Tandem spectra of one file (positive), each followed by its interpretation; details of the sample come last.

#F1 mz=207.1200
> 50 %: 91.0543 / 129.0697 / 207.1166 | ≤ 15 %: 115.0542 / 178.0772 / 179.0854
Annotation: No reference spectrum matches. Tentative formulas, best first: C13H19S+ 0.78. Under C13H19S+: peaks explained: 129.0697 C10H9+, 91.0543 C7H7+. tR 1280 s.

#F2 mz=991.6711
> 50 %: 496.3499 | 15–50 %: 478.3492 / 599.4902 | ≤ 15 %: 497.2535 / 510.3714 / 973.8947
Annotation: Ion formula C48H101N2O14P2+; adduct and structure open. A better scan would help confirm this. tR 1275 s.

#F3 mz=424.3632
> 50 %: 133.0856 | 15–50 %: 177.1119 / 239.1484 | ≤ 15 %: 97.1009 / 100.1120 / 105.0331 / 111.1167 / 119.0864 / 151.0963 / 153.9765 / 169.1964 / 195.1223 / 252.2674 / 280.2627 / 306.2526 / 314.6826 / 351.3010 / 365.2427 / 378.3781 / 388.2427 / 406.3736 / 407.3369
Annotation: Likely Laureth-5, CCCCCCCCCCCCOCCOCCOCCOCCOCCO or a close isomer (C22H46O6, [M+NH4]+). Class: Organooxygen compounds. tR 1251 s.
Fragment ions: 407.3369 C22H47O6+ (loss of NH3); 239.1484 C10H23O6+ (loss of C12H27N); 195.1223 C8H19O5+; 151.0963 C6H15O4+; 111.1167 C8H15+; 105.0331 C7H5O+; 97.1009 C7H13+
Structure candidates for C22H46O6 [M+NH4]+, most likely first: Laureth-5, CCCCCCCCCCCCOCCOCCOCCOCCOCCO 77%; something else 23%

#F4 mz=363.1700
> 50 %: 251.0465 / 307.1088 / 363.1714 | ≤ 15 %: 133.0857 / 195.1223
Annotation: Likely formula C20H27O4P ([M+H]+, ion C20H28O4P+). Class: Organic phosphoric acids and derivatives. tR 1285 s.
Fragment ions: 363.1714 C20H28O4P+ precursor; 307.1088 C16H20O4P+ (loss of C4H8); 251.0465 C12H12O4P+ (loss of C8H16)
Structure candidates for C20H27O4P [M+H]+, most likely first: bis(4-tert-butylphenyl) hydrogen phosphate, CC(C)(C)c1ccc(OP(=O)(O)Oc2ccc(C(C)(C)C)cc2)cc1 28%; bis(2-tert-butylphenyl) hydrogen phosphate, CC(C)(C)c1ccccc1OP(=O)(O)Oc1ccccc1C(C)(C)C 8%; something else 64%

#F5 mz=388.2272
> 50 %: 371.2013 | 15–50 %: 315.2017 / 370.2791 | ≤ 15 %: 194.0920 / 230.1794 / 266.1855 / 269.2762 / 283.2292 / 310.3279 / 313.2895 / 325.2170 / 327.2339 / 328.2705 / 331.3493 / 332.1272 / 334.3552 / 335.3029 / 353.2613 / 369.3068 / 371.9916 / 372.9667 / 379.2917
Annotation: Tentative composition C26H30NO2+. A better scan would help confirm this. tR 1241 s.
Fragment ions: 371.2013 C26H27O2+ (loss of NH3)

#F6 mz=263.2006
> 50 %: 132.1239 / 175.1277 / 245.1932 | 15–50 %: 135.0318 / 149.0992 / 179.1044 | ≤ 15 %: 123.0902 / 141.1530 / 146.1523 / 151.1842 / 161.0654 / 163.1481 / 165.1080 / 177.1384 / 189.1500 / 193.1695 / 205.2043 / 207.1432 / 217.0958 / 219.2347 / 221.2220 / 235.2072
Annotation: Ion formula C17H27O2+; adduct and structure open. A better scan would help confirm this. Much of the strong signal is not assigned to this ion. tR 1250 s.

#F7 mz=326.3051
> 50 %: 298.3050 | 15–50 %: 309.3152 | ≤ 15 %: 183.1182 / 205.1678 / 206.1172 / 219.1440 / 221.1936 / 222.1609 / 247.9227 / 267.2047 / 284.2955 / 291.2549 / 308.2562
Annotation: Ion formula C20H40NO2+; adduct and structure open. Much of the strong signal is not assigned to this ion. tR 1274 s.

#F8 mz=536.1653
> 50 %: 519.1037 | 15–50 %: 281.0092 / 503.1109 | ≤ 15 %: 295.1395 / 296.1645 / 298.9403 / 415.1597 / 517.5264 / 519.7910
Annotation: Reads as siloxane background ion. A better scan would help confirm this. tR 1240 s.

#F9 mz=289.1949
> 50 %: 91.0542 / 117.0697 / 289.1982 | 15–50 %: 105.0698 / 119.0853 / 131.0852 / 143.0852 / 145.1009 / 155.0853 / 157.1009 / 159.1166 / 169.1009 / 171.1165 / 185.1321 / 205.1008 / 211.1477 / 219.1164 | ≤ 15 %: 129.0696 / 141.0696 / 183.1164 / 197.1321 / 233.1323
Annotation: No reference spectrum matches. Tentative formulas, best first: C22H25+ 0.80. Under C22H25+: main product ions: 233.1323 C18H17+, 219.1164 C17H15+, 211.1477 C16H19+, 205.1008 C16H13+, 197.1321 C15H17+, 185.1321 C14H17+, 183.1164 C14H15+, 171.1165 C13H15+, 169.1009 C13H13+, 159.1166 C12H15+, 157.1009 C12H13+, 155.0853 C12H11+, 145.1009 C11H13+, 143.0852 C11H11+, 141.0696 C11H9+, 131.0852 C10H11+, 129.0696 C10H9+, 119.0853 C9H11+, 117.0697 C9H9+, 105.0698 C8H9+, 91.0542 C7H7+. Mass differences fit C4H8 to 233.1323, C6H6 to 211.1477. tR 1288 s.

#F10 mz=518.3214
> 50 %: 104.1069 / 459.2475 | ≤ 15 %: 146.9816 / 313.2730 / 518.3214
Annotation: Likely the lipid LPC 16:0 (C24H50NO7P, [M+Na]+). tR 1278 s.
Fragment ions: 518.3214 C24H50NNaO7P+ precursor; 459.2475 C21H41NaO7P+ (loss of C3H9N); 313.2730 C19H37O3+; 146.9816 C2H5NaO4P+; 104.1069 C5H14NO+

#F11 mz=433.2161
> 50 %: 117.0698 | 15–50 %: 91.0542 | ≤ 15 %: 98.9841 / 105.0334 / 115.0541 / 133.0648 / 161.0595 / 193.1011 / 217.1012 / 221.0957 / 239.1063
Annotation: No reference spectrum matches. Tentative formulas, best first: C19H33N2O9+ 0.17. Low-mass fragments fit 117.0698 C9H9+, 91.0542 C7H7+. Commonly read as 91.0542 (benzyl or tropylium), though other structures fit. tR 1280 s.

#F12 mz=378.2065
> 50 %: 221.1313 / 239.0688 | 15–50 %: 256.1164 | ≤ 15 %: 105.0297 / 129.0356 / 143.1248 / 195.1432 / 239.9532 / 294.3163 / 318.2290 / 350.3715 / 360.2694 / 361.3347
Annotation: Tentative composition C24H28NO3+. A better scan would help confirm this. tR 1247 s.
Fragment ions: 239.0688 C15H11O3+ (loss of C9H17N); 221.1313 C17H17+ (loss of C7H11NO3)

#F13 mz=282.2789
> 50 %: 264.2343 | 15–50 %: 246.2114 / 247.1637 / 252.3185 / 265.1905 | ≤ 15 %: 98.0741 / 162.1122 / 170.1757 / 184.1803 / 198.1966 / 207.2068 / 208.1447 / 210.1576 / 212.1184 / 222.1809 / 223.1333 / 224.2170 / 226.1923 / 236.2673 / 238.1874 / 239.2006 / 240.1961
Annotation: Tentative composition C18H36NO+. Much of the strong signal is not assigned to this ion. tR 1263 s.

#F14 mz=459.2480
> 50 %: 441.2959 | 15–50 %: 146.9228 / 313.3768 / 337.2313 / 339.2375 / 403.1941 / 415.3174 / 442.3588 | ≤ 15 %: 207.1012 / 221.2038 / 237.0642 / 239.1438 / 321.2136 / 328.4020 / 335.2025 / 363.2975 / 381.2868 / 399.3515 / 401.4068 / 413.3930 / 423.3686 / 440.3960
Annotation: Tentative composition C21H41NaO7P+. A better scan would help confirm this. Much of the strong signal is not assigned to this ion. tR 1270 s.

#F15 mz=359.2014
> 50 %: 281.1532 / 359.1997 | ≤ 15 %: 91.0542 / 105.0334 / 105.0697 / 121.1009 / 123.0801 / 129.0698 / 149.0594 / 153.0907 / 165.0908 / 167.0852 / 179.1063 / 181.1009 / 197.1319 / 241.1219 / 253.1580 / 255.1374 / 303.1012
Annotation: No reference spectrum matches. Tentative formulas, best first: C25H27O2+ 0.44. Mass differences fit C6H6 to 281.1532. tR 1241 s.

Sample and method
Species: Homo sapiens
Acquired on: LTQ Orbitrap Velos
Material: primary human airway epithelial cells
Extract: MPLEx chloroform/methanol, lipid phase
Time: 0 h
Method: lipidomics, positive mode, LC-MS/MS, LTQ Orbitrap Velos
Treatment: icMERS-CoV infection
Dataset: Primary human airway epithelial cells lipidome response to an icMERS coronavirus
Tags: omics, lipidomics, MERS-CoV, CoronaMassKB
